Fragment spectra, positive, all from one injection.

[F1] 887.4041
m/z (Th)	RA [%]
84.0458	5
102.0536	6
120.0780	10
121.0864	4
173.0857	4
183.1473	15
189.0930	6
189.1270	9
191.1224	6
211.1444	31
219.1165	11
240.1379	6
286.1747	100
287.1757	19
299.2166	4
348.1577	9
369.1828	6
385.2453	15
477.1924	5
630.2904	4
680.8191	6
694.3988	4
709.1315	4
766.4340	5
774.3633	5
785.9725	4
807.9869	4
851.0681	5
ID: Tentative composition C50H60N2NaO11+. Another ion of the same compound would help confirm this. Elutes at 3.6 min.

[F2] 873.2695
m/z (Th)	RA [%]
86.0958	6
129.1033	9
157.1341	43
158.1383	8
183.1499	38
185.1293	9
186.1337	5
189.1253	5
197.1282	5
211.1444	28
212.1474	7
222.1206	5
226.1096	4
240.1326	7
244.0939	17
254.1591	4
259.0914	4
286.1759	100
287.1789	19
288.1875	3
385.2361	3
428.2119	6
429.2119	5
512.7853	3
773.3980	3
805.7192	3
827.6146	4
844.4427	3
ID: Small ions: 129.1033 C6H13N2O+, 86.0958 C5H12N+. Formula: undetermined. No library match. Elutes at 3.7 min.

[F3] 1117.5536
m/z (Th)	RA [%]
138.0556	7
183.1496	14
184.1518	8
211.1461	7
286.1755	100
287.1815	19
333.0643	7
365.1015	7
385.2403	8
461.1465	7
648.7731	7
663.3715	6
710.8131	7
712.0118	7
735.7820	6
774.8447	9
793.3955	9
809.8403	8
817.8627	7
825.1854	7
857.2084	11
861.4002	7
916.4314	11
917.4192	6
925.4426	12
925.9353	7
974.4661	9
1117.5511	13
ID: Small ions: 138.0556 C7H8NO2+. Formula: undetermined. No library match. Elutes at 3.9 min.

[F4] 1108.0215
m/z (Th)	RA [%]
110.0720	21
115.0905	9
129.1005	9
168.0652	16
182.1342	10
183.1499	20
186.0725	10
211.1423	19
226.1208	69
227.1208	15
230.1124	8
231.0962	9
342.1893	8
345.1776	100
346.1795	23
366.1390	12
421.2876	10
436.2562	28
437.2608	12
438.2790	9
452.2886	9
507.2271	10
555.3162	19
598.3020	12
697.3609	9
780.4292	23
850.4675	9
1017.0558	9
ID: Formula: undetermined. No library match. Elutes at 4.9 min.

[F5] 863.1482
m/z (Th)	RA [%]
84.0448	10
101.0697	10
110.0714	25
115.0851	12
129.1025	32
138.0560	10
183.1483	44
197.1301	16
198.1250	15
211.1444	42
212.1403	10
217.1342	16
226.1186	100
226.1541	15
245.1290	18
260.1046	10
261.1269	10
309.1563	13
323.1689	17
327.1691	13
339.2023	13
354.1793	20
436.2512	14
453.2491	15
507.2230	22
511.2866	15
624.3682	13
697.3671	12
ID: Small ions: 138.0560 C7H8NO2+, 84.0448 C4H6NO+. Formula: undetermined. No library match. Elutes at 5.0 min.

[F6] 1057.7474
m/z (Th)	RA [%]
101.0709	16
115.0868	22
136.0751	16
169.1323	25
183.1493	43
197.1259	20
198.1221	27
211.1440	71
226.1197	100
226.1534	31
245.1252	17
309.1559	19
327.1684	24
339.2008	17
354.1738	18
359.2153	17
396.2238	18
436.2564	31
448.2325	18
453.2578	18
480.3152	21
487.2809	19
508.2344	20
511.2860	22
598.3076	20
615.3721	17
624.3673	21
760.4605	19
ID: Small ions: 115.0868 C5H11N2O+, 101.0709 C4H9N2O+. Formula: undetermined. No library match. Elutes at 5.2 min.

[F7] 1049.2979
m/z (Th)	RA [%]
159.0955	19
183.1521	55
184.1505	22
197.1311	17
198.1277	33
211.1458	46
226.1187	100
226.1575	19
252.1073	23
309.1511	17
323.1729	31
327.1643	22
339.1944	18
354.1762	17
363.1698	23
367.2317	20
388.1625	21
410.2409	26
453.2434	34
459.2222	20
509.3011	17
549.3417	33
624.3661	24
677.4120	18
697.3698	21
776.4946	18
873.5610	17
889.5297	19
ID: Formula: undetermined. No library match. Elutes at 5.3 min.

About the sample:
Organism or sample type: Homo sapiens
Instrument: maXis
Sample: method: positive ESI, C18 RP-UPLC, maXis Impact, 10 uL injection; extract: methanol-water (4:1); material: breast milk; clinical group: healthy
